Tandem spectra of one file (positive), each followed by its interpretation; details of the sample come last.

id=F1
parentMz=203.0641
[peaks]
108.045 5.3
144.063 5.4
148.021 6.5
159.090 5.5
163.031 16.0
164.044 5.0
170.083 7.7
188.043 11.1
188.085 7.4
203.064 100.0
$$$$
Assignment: Best ion formula, uncertain: C11H11N2S+. This scan alone may not settle the call. It comes off at 599 s.

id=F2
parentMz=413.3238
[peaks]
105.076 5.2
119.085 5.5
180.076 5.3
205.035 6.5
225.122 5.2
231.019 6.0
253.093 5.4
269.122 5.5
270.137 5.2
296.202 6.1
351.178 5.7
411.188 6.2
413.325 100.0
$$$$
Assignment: Best ion formula, uncertain: C22H46NaO5+. This ion alone may not settle the call. It comes off at 599 s.

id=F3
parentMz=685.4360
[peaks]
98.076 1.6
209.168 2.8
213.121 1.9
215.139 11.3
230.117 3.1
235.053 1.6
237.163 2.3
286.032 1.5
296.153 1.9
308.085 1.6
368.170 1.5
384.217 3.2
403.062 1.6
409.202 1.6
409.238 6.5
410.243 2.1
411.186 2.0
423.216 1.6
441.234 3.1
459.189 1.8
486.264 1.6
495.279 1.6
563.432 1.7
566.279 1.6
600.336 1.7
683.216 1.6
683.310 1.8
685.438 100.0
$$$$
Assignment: Best ion formula, uncertain: C42H63NaO4P+. This ion alone may not settle the call. It comes off at 603 s.

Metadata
Sample origin: Staphylococcus aureus
MS platform: maXis
Method: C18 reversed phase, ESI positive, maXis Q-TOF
Material: culture supernatant XAD16 extract
Strain: JE2
Medium: BHI liquid medium
Treatment: monoculture
Setting: anaerobic culture
Project: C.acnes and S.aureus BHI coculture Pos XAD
